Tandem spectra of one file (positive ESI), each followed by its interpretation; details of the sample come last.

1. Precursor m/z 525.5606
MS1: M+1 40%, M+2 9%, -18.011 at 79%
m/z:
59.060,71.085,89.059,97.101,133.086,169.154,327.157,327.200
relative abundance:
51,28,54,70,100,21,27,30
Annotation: Small ions: 133.086 C6H13O3+, 97.101 C7H13+, 89.059 C4H9O2+. Commonly read as 133.086 (polyethylene glycol unit), 89.059 (polyethylene glycol unit), though other structures fit. No confident formula. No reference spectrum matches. Retention 16.3 min. Collision energy 30.

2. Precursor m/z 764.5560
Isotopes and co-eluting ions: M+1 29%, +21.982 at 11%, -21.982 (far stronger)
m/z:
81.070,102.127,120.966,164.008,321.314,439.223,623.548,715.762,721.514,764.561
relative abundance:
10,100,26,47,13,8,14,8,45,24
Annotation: Best ion formula, uncertain: C42H80NNaO7P+. Retention 16.3 min. Collision energy 30.

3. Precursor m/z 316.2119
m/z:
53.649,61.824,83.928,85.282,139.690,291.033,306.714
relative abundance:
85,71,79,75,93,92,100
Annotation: Ion formula C16H30NO5+; adduct and structure open. A better scan would help confirm this. Much of the strong signal is not assigned to this ion. The spectrum may be mixed. Retention 16.3 min. Collision energy 30.

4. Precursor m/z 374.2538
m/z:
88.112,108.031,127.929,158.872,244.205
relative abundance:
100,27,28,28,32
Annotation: Best ion formula, uncertain: C19H36NO6+. A better scan would help confirm this. The spectrum may be mixed. Retention 16.3 min. Collision energy 30.

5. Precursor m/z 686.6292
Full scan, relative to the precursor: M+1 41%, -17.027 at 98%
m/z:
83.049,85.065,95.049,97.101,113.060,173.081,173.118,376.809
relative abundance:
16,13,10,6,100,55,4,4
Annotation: Best ion formula, uncertain: C41H84NO6+. A better scan would help confirm this. Retention 16.3 min. Collision energy 30.

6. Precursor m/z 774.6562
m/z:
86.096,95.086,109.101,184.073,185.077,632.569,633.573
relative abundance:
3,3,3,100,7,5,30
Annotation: [M+H]+ of SM 39:1;O2, C44H89N2O6P. What was isolated is the M+1 isotope of that ion. The spectrum may be mixed. Retention 16.3 min. Collision energy 30.

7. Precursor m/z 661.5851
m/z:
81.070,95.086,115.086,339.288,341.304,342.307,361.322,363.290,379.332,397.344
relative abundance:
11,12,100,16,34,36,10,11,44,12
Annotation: Small ions: 115.086 C5H11N2O+, 95.086 C7H11+, 81.070 C6H9+. No confident formula. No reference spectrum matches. The spectrum may be mixed. Retention 16.3 min. Collision energy 30.

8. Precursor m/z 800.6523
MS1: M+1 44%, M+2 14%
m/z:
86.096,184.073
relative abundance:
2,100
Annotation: Likely the lipid PC O-38:2 (C46H90NO7P, [M+H]+). Retention 16.3 min. Collision energy 30.

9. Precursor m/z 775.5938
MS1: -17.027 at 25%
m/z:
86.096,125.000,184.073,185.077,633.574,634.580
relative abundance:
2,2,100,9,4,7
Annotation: Best ion formula, uncertain: C42H84N2O8P+. This ion alone may not settle the call. Retention 16.3 min. Collision energy 30.

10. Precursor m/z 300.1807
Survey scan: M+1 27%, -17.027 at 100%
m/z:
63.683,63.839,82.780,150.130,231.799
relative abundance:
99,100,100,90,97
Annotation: Best ion formula, uncertain: C15H26NO5+. A better scan would help confirm this. Much of the strong signal is not assigned to this ion. Retention 16.3 min. Collision energy 30.

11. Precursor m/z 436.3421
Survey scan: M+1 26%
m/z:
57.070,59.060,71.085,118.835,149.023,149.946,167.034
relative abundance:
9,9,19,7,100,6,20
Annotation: Main product ions: 167.034 C8H7O4+, 149.023 C8H5O3+, 71.085 C5H11+. Likely formula C26H42O4 ([M+NH4]+, ion C26H46NO4+). Retention 16.3 min. Collision energy 30.
Possible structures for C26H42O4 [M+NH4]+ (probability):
  0.11 Dinonyl phthalate, CCCCCCCCCOC(=O)c1ccccc1C(=O)OCCCCCCCCC
  0.05 Octyl decyl phthalate, CCCCCCCCCCOC(=O)c1ccccc1C(=O)OCCCCCCCC
  0.04 1-O-heptyl 2-O-undecyl benzene-1,2-dicarboxylate, CCCCCCCCCCCOC(=O)c1ccccc1C(=O)OCCCCCCC
  0.03 bis(2-ethylheptyl) benzene-1,2-dicarboxylate, CCCCCC(CC)COC(=O)c1ccccc1C(=O)OCC(CC)CCCCC
  0.77 none of these

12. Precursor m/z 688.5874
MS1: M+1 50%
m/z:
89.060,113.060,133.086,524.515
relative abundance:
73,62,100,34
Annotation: Ion formula C43H78NO5+; adduct and structure open. A better scan would help confirm this. Retention 16.3 min. Collision energy 30.

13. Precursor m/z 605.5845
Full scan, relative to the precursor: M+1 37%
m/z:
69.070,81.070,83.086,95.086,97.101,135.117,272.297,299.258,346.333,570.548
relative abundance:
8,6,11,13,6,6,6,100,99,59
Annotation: Neutral losses: H2O + NH3 to 570.548. Small ions: 95.086 C7H11+, 83.086 C6H11+, 69.070 C5H9+. No confident formula. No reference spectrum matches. Retention 16.3 min. Collision energy 30.

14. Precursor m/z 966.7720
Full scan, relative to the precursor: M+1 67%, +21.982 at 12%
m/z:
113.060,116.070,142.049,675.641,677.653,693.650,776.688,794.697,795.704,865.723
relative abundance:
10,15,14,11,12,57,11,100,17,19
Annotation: Small ions: 142.049 C6H8NO3+, 116.070 C5H10NO2+, 113.060 C6H9O2+. No confident formula. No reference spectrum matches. Retention 16.3 min. Collision energy 30.

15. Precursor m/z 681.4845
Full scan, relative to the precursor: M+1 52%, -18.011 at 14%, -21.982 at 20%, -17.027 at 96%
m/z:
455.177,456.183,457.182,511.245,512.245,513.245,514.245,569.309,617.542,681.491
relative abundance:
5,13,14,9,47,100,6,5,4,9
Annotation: Ion formula C41H70KO5+; adduct and structure open. This ion alone may not settle the call. Much of the strong signal is not assigned to this ion. Retention 16.3 min. Collision energy 30.

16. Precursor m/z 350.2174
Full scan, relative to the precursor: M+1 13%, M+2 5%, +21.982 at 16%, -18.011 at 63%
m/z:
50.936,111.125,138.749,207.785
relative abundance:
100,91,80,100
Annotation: Best ion formula, uncertain: C16H32NO7+. A better scan would help confirm this. Much of the strong signal is not assigned to this ion. Retention 16.3 min. Collision energy 30.

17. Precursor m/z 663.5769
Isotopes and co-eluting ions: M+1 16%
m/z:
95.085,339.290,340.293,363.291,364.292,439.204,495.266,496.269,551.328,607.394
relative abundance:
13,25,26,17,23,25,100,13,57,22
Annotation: Ion formula C41H76NO5+; adduct and structure open. What was isolated is the M+1 isotope of that ion. Retention 16.3 min. Collision energy 30.

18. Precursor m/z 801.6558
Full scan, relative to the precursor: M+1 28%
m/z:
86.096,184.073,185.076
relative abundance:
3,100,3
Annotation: Likely the lipid PC O-38:2 (C46H90NO7P, [M+H]+). What was isolated is the M+1 isotope of that ion. Retention 16.3 min. Collision energy 30.

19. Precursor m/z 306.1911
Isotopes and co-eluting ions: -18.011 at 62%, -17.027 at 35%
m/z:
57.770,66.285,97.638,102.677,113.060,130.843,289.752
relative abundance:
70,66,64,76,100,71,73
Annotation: Best ion formula, uncertain: C14H28NO6+. Much of the strong signal is not assigned to this ion. Retention 16.3 min. Collision energy 30.

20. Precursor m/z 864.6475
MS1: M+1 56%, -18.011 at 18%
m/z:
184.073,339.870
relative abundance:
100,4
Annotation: Likely formula C50H90NO8P ([M+H]+, ion C50H91NO8P+). A better scan would help confirm this. Retention 16.3 min. Collision energy 30.

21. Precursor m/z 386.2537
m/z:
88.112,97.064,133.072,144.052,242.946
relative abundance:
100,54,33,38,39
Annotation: Peaks explained: 97.064 C6H9O+, 88.112 C5H14N+. Best ion formula, uncertain: C20H36NO6+. The spectrum may be mixed. Retention 16.3 min. Collision energy 30.

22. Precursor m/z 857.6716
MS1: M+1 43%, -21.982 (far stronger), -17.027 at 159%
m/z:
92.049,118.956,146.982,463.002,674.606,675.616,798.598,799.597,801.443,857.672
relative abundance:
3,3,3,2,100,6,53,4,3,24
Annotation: Neutral losses: C3H9N to 798.598. Likely formula C46H95N2O8P ([M+Na]+, ion C46H95N2NaO8P+). Retention 16.3 min. Collision energy 30.

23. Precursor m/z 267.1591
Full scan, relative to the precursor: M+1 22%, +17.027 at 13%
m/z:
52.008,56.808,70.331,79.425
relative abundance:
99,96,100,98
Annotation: Ion formula C15H23O4+; adduct and structure open. A better scan would help confirm this. Much of the strong signal is not assigned to this ion. Retention 16.3 min. Collision energy 30.

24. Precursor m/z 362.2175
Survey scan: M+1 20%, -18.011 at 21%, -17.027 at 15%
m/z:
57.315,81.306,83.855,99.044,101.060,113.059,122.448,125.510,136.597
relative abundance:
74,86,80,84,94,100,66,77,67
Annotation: Best ion formula, uncertain: C17H32NO7+. Much of the strong signal is not assigned to this ion. Retention 16.3 min. Collision energy 30.

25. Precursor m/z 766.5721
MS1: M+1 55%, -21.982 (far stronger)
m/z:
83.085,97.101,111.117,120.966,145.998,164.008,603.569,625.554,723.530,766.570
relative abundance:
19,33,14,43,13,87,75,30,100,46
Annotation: Fragments: 723.530 C40H77NaO7P+, 164.008 C2H8NNaO4P+, 97.101 C7H13+. Best ion formula, uncertain: C42H82NNaO7P+. Class: Glycerophospholipids. Retention 16.3 min. Collision energy 30.

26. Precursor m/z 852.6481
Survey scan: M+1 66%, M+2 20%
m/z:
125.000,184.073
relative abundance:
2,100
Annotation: Best ion formula, uncertain: C49H91NO8P+. Retention 16.3 min. Collision energy 30.

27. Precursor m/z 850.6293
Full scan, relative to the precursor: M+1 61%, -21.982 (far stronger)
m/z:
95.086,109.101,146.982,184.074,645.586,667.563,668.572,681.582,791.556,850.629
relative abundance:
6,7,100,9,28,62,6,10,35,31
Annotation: Neutral losses: C3H9N to 791.556. Assigned ions: 791.556 C44H81NaO8P+, 146.982 C2H5NaO4P+. Best ion formula, uncertain: C47H90NNaO8P+. Retention 16.3 min. Collision energy 30.

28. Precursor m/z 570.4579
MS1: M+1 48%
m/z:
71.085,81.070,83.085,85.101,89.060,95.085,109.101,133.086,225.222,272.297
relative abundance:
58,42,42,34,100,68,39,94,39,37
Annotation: Likely formula C29H60O9 ([M+NH4]+, ion C29H64NO9+). Class: Organooxygen compounds. A better scan would help confirm this. Retention 16.3 min. Collision energy 30.
Possible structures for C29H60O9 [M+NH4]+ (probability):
  0.19 CCCCCCCCCCCCCOCCOCCOCCOCCOCCOCCOCCOCCO
  0.08 CCCCCCCCCCCC(C)OCCOCCOCCOCCOCCOCCOCCOCCO
  0.04 CCCCCCCCCCOCCOCCOCCOCCOCCOCCOCCOCCOC(C)C
  0.03 CC(C)CCCCCCCCCCOCCOCCOCCOCCOCCOCCOCCOCCO
  0.66 none of these

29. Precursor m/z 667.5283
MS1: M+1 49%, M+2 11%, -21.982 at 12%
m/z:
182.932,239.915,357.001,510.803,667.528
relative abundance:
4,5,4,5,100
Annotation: Reads as inorganic or metal-containing ion. Retention 16.4 min. Collision energy 30.

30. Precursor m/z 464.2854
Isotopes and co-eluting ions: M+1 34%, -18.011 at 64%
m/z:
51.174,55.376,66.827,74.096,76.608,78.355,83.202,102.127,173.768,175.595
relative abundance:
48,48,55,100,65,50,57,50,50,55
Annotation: Best ion formula, uncertain: C22H42NO9+. This ion alone may not settle the call. Much of the strong signal is not assigned to this ion. Retention 16.4 min. Collision energy 30.

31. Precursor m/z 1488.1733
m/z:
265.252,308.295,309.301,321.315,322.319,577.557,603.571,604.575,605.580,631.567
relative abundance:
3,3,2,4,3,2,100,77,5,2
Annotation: Best ion formula, uncertain: C84H165N2O14P2+. This ion alone may not settle the call. Much of the strong signal is not assigned to this ion. Retention 16.4 min. Collision energy 30.

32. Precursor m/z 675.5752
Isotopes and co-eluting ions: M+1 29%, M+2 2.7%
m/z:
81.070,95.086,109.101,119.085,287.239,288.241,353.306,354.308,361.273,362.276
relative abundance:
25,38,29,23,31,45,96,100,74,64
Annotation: Best ion formula, uncertain: C42H76NO5+. What was isolated is the M+1 isotope of that ion. Retention 16.4 min. Collision energy 30.

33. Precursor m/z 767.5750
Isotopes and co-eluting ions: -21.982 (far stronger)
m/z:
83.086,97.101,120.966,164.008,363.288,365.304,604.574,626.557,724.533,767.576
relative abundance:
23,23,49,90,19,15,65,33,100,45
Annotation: Neutral losses: C2H8NO4P to 626.557. Best ion formula, uncertain: C42H82NNaO7P+. What was isolated is the M+1 isotope of that ion. Retention 16.4 min. Collision energy 30.

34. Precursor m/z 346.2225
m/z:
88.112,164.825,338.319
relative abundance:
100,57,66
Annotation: Best ion formula, uncertain: C17H32NO6+. A better scan would help confirm this. The spectrum may be mixed. Retention 16.4 min. Collision energy 30.

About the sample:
Sample origin: Caenorhabditis elegans
MS platform: Thermo Orbitrap ID-X Tribrid
Time: day 1 adult
Medium: NGM plates with OP50, 51 mM NaCl
Material: whole worms (day 1 adults)
Genotype: wild type
Method: positive mode lipidomics, C18
Sample: sample source: C.Elegans tissue
Project: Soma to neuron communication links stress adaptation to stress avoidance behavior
